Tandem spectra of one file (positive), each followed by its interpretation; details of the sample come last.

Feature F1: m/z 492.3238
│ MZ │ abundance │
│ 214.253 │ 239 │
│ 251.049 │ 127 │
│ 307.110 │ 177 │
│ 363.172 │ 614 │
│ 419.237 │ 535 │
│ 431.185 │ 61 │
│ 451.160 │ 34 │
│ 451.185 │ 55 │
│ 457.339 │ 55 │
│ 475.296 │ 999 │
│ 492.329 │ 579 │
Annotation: Tentative formulas, best first: C28H47NO4P+ (71% of fragment height). It comes off at 98 s.

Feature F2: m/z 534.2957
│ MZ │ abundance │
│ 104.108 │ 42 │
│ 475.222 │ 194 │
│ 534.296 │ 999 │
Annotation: Neutral losses: C3H9N to 475.222. Tentatively the lipid LPC 16:0 (C24H50NO7P, [M+K]+). It comes off at 98 s.

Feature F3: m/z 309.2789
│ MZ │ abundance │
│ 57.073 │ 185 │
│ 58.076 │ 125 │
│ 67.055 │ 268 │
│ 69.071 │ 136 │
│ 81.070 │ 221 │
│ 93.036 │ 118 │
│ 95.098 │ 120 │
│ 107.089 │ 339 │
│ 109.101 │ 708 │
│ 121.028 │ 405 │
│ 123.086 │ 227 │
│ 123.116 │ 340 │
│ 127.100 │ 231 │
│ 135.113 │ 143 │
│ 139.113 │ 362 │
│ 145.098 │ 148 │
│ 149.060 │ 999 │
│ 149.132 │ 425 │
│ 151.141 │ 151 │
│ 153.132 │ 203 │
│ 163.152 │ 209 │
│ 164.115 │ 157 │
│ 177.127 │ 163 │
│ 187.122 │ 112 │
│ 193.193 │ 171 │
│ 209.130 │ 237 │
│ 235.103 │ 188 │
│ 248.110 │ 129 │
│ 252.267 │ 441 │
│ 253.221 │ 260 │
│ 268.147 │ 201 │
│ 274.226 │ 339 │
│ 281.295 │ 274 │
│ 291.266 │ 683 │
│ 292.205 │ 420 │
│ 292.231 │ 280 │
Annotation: Small ions: 139.113 C9H15O+, 109.101 C8H13+, 81.070 C6H9+, 69.071 C5H9+, 67.055 C5H7+. It comes off at 100 s.

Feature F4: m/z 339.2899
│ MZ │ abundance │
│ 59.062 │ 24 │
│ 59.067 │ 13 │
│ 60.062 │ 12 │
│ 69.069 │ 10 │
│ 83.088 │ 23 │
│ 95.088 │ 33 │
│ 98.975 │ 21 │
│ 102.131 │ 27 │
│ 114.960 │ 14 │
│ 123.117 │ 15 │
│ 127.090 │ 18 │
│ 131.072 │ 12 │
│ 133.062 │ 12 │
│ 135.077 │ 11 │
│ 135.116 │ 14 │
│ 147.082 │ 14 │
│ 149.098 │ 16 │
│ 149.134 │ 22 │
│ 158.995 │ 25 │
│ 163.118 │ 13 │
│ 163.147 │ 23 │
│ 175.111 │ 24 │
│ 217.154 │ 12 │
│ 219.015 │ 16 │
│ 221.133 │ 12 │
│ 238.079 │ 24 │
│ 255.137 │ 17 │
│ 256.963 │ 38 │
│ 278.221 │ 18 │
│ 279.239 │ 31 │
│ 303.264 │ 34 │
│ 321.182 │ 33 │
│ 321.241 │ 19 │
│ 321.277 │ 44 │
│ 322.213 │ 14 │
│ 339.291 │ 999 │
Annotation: Ion formula probably C21H39O3+. It comes off at 100 s.

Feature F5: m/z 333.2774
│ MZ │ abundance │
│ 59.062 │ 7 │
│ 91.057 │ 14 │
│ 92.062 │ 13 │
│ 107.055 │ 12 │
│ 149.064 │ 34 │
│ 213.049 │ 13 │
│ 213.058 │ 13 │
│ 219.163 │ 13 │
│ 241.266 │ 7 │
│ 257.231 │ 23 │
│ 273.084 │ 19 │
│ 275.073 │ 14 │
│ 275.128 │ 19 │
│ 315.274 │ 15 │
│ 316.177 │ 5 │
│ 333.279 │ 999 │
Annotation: The ion is C20H38NaO2+. This ion alone may not settle the call. It comes off at 105 s.

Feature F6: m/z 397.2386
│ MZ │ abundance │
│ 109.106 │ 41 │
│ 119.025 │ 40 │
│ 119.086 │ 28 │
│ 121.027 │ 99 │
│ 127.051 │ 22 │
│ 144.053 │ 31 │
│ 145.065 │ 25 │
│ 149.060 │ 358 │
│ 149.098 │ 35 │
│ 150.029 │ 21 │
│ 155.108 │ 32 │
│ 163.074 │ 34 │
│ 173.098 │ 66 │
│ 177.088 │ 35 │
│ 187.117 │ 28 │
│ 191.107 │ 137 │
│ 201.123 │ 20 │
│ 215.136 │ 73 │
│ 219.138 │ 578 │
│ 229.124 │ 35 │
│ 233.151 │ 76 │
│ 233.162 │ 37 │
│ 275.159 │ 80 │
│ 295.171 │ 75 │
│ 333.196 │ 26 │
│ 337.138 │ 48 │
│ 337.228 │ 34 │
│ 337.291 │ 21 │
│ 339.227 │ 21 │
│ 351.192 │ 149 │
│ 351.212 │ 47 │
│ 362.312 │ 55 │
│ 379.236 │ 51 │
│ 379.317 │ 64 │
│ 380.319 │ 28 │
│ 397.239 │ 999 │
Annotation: Ion formula probably C25H33O4+. It comes off at 108 s.

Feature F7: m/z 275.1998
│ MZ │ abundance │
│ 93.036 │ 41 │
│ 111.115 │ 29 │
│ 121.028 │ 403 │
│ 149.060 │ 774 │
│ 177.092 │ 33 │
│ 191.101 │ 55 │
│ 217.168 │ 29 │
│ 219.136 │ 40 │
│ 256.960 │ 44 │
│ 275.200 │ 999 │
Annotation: Tentative formulas, best first: C18H27O2+ (46% of fragment height). It comes off at 110 s.

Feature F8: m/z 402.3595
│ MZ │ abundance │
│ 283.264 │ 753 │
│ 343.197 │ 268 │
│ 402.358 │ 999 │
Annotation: Ion formula probably C23H48NO4+. It comes off at 111 s.

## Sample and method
Sample origin: Mus musculus
Study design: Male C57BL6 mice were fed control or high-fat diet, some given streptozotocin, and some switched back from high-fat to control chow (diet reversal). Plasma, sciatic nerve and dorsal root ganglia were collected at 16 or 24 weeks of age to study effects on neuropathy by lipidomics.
Strain: C57BL/6
Material: dorsal root ganglia
Treatment: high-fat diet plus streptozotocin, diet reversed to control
Time: 24 weeks of age
Title: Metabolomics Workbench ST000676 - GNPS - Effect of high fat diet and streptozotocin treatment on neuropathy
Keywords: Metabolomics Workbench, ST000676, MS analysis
